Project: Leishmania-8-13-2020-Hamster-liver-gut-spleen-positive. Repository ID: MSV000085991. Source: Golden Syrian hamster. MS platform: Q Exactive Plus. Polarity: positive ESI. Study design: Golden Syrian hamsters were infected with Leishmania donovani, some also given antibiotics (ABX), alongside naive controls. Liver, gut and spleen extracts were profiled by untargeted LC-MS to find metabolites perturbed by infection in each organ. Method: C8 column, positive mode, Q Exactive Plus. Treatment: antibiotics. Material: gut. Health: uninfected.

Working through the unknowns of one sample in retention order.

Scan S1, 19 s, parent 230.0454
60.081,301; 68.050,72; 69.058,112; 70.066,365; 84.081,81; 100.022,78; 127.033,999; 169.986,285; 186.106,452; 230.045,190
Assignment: Ion formula C7H13NNaO4S+; adduct and structure open. Another ion of the same compound would help confirm this. Some main peaks are unassigned, so the spectrum may be mixed.

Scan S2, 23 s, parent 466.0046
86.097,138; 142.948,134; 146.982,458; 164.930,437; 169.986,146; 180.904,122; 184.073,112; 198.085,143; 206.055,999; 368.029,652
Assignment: Neutral losses: H3PO4 to 368.029. By mass alone: 86.097 C5H12N+.

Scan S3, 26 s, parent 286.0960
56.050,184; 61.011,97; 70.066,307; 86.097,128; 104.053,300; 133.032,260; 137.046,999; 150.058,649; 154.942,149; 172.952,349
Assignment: By mass alone: 86.097 C5H12N+, 70.066 C4H8N+, 56.050 C3H6N+.

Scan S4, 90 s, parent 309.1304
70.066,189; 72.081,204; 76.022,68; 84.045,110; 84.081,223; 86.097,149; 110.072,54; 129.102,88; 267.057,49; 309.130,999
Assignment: By mass alone: 86.097 C5H12N+, 84.081 C5H10N+, 84.045 C4H6NO+, 72.081 C4H10N+, 70.066 C4H8N+.

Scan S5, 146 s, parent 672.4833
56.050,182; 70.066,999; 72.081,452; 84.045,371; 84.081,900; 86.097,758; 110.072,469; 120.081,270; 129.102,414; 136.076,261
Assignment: By mass alone: 120.081 C8H10N+, 110.072 C5H8N3+, 86.097 C5H12N+, 84.081 C5H10N+, 84.045 C4H6NO+, 72.081 C4H10N+, 70.066 C4H8N+, 56.050 C3H6N+.

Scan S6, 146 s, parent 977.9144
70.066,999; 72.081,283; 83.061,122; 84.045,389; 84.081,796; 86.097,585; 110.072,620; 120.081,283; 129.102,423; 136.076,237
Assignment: By mass alone: 120.081 C8H10N+, 110.072 C5H8N3+, 86.097 C5H12N+, 84.081 C5H10N+, 84.045 C4H6NO+, 83.061 C4H7N2+, 72.081 C4H10N+, 70.066 C4H8N+.

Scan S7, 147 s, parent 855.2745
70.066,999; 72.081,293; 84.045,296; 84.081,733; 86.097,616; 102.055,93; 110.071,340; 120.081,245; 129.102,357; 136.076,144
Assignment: By mass alone: 120.081 C8H10N+, 110.071 C5H8N3+, 102.055 C4H8NO2+, 86.097 C5H12N+, 84.081 C5H10N+, 84.045 C4H6NO+, 72.081 C4H10N+, 70.066 C4H8N+.

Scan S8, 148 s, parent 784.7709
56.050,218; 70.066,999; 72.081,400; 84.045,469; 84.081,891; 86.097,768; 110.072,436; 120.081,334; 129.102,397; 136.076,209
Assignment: By mass alone: 120.081 C8H10N+, 110.072 C5H8N3+, 86.097 C5H12N+, 84.081 C5H10N+, 84.045 C4H6NO+, 72.081 C4H10N+, 70.066 C4H8N+, 56.050 C3H6N+.

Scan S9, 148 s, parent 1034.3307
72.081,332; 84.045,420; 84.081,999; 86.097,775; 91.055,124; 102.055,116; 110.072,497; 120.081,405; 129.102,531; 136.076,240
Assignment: By mass alone: 120.081 C8H10N+, 110.072 C5H8N3+, 102.055 C4H8NO2+, 91.055 C7H7+, 86.097 C5H12N+, 84.081 C5H10N+, 84.045 C4H6NO+, 72.081 C4H10N+.

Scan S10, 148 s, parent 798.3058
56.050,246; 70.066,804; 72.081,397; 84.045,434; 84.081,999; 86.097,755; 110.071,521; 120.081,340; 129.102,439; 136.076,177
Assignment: By mass alone: 120.081 C8H10N+, 110.071 C5H8N3+, 86.097 C5H12N+, 84.081 C5H10N+, 84.045 C4H6NO+, 72.081 C4H10N+, 70.066 C4H8N+, 56.050 C3H6N+.

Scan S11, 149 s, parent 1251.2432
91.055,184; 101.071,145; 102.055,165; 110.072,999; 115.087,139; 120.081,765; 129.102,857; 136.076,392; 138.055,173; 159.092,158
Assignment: By mass alone: 159.092 C10H11N2+, 120.081 C8H10N+, 115.087 C5H11N2O+, 110.072 C5H8N3+, 102.055 C4H8NO2+, 101.071 C4H9N2O+, 91.055 C7H7+.

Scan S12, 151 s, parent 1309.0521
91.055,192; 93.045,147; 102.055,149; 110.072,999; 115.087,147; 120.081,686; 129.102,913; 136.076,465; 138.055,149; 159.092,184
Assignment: By mass alone: 159.092 C10H11N2+, 120.081 C8H10N+, 115.087 C5H11N2O+, 110.072 C5H8N3+, 102.055 C4H8NO2+, 93.045 C5H5N2+, 91.055 C7H7+.

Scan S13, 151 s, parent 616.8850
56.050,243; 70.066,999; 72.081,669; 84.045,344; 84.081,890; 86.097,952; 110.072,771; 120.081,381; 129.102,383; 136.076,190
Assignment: By mass alone: 120.081 C8H10N+, 110.072 C5H8N3+, 86.097 C5H12N+, 84.081 C5H10N+, 84.045 C4H6NO+, 72.081 C4H10N+, 70.066 C4H8N+, 56.050 C3H6N+.

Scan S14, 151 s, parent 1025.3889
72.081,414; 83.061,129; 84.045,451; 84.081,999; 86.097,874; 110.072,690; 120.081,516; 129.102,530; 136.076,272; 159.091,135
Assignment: By mass alone: 159.091 C10H11N2+, 120.081 C8H10N+, 110.072 C5H8N3+, 86.097 C5H12N+, 84.081 C5H10N+, 84.045 C4H6NO+, 83.061 C4H7N2+, 72.081 C4H10N+.

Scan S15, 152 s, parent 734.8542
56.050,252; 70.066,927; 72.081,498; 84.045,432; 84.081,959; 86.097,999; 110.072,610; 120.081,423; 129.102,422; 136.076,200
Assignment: By mass alone: 120.081 C8H10N+, 110.072 C5H8N3+, 86.097 C5H12N+, 84.081 C5H10N+, 84.045 C4H6NO+, 72.081 C4H10N+, 70.066 C4H8N+, 56.050 C3H6N+.

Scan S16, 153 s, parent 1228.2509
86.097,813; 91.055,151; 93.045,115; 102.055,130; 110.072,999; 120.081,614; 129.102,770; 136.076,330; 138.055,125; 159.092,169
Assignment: By mass alone: 159.092 C10H11N2+, 120.081 C8H10N+, 110.072 C5H8N3+, 102.055 C4H8NO2+, 93.045 C5H5N2+, 91.055 C7H7+, 86.097 C5H12N+.

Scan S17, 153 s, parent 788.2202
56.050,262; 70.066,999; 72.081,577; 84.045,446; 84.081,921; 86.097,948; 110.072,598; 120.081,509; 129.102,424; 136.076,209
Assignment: By mass alone: 120.081 C8H10N+, 110.072 C5H8N3+, 86.097 C5H12N+, 84.081 C5H10N+, 84.045 C4H6NO+, 72.081 C4H10N+, 70.066 C4H8N+, 56.050 C3H6N+.

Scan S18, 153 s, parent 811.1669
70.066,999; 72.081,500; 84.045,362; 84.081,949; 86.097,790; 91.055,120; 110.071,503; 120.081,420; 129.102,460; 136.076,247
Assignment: By mass alone: 120.081 C8H10N+, 110.071 C5H8N3+, 91.055 C7H7+, 86.097 C5H12N+, 84.081 C5H10N+, 84.045 C4H6NO+, 72.081 C4H10N+, 70.066 C4H8N+.

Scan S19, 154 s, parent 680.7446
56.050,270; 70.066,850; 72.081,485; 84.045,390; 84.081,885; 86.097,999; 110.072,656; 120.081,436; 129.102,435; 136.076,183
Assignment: By mass alone: 120.081 C8H10N+, 110.072 C5H8N3+, 86.097 C5H12N+, 84.081 C5H10N+, 84.045 C4H6NO+, 72.081 C4H10N+, 70.066 C4H8N+, 56.050 C3H6N+.

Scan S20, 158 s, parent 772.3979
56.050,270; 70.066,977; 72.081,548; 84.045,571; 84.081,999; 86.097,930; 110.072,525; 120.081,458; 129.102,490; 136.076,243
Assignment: By mass alone: 120.081 C8H10N+, 110.072 C5H8N3+, 86.097 C5H12N+, 84.081 C5H10N+, 84.045 C4H6NO+, 72.081 C4H10N+, 70.066 C4H8N+, 56.050 C3H6N+.

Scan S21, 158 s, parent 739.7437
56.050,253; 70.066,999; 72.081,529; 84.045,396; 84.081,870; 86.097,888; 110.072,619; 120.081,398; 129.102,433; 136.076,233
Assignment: By mass alone: 120.081 C8H10N+, 110.072 C5H8N3+, 86.097 C5H12N+, 84.081 C5H10N+, 84.045 C4H6NO+, 72.081 C4H10N+, 70.066 C4H8N+, 56.050 C3H6N+. Tentative formulas, best first: C50H95N2O+, score 0.20.

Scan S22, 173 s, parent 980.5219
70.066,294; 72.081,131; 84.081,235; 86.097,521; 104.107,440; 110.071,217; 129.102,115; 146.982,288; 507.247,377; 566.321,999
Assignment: By mass alone: 110.071 C5H8N3+, 104.107 C5H14NO+, 86.097 C5H12N+, 84.081 C5H10N+, 72.081 C4H10N+, 70.066 C4H8N+.

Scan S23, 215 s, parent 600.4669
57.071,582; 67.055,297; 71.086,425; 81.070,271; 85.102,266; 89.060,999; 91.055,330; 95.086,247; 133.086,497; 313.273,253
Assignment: Likely Polidocanol, CCCCCCCCCCCCOCCOCCOCCOCCOCCOCCOCCOCCOCCO or a close isomer (C30H62O10, [M+NH4]+). Likely class: Organooxygen compounds. Confidence 0.81.
Possible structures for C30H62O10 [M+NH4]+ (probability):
Polidocanol, CCCCCCCCCCCCOCCOCCOCCOCCOCCOCCOCCOCCOCCO (81%)
CCCCCCCCCCCCC(O)COCCOCCOCCOCCOCCOCCOCCOCCO (4%)
none of these (15%)
Annotated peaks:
57.071: C4H9+
67.055: C5H7+
71.086: C5H11+
81.070: C6H9+
85.102: C6H13+
89.060: C4H9O2+
91.055: C7H7+
95.086: C7H11+
133.086: C6H13O3+
313.273: C19H37O3+

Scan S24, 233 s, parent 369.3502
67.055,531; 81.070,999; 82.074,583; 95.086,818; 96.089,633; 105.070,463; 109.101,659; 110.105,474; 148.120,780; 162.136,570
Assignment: By mass alone: 109.101 C8H13+, 105.070 C8H9+, 95.086 C7H11+, 81.070 C6H9+, 67.055 C5H7+.

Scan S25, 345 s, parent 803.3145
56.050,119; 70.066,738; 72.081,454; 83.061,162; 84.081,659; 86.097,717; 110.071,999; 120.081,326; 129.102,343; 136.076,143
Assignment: By mass alone: 120.081 C8H10N+, 110.071 C5H8N3+, 86.097 C5H12N+, 84.081 C5H10N+, 83.061 C4H7N2+, 72.081 C4H10N+, 70.066 C4H8N+, 56.050 C3H6N+.

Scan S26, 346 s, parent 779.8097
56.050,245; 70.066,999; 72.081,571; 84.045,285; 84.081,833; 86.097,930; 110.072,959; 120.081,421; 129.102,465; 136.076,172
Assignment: By mass alone: 136.076 C8H10NO+, 120.081 C8H10N+, 110.072 C5H8N3+, 86.097 C5H12N+, 84.081 C5H10N+, 84.045 C4H6NO+, 72.081 C4H10N+, 70.066 C4H8N+, 56.050 C3H6N+.

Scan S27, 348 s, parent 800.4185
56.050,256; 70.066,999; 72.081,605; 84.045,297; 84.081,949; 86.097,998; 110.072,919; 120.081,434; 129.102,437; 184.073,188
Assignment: By mass alone: 120.081 C8H10N+, 110.072 C5H8N3+, 86.097 C5H12N+, 84.081 C5H10N+, 84.045 C4H6NO+, 72.081 C4H10N+, 70.066 C4H8N+, 56.050 C3H6N+.

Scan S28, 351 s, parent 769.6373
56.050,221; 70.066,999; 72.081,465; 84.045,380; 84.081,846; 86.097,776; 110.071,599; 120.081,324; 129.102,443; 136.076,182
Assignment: By mass alone: 120.081 C8H10N+, 110.071 C5H8N3+, 86.097 C5H12N+, 84.081 C5H10N+, 84.045 C4H6NO+, 72.081 C4H10N+, 70.066 C4H8N+, 56.050 C3H6N+.

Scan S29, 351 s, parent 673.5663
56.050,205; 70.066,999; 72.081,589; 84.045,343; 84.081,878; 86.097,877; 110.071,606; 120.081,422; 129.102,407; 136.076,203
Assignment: By mass alone: 136.076 C8H10NO+, 120.081 C8H10N+, 110.071 C5H8N3+, 86.097 C5H12N+, 84.081 C5H10N+, 84.045 C4H6NO+, 72.081 C4H10N+, 70.066 C4H8N+, 56.050 C3H6N+. Tentative formulas, best first: C45H73N2O2+, score 0.15.

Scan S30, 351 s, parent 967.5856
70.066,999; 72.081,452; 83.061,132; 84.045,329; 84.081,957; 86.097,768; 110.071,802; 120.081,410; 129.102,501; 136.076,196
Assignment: By mass alone: 120.081 C8H10N+, 110.071 C5H8N3+, 86.097 C5H12N+, 84.081 C5H10N+, 84.045 C4H6NO+, 83.061 C4H7N2+, 72.081 C4H10N+, 70.066 C4H8N+.

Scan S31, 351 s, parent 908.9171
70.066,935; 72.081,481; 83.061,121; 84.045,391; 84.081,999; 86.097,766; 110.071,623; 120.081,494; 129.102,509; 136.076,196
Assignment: By mass alone: 120.081 C8H10N+, 110.071 C5H8N3+, 86.097 C5H12N+, 84.081 C5H10N+, 84.045 C4H6NO+, 83.061 C4H7N2+, 72.081 C4H10N+, 70.066 C4H8N+.

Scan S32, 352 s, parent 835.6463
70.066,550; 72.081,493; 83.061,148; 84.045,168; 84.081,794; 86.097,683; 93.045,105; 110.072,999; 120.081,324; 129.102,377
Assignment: By mass alone: 120.081 C8H10N+, 110.072 C5H8N3+, 93.045 C5H5N2+, 86.097 C5H12N+, 84.081 C5H10N+, 84.045 C4H6NO+, 83.061 C4H7N2+, 72.081 C4H10N+, 70.066 C4H8N+.

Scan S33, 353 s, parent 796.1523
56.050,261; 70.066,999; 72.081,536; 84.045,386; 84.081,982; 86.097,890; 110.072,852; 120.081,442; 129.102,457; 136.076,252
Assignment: By mass alone: 120.081 C8H10N+, 110.072 C5H8N3+, 86.097 C5H12N+, 84.081 C5H10N+, 84.045 C4H6NO+, 72.081 C4H10N+, 70.066 C4H8N+, 56.050 C3H6N+.

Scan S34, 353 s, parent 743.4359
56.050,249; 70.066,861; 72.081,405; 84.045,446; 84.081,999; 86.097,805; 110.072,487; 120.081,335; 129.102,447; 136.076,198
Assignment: By mass alone: 120.081 C8H10N+, 110.072 C5H8N3+, 86.097 C5H12N+, 84.081 C5H10N+, 84.045 C4H6NO+, 72.081 C4H10N+, 70.066 C4H8N+, 56.050 C3H6N+.
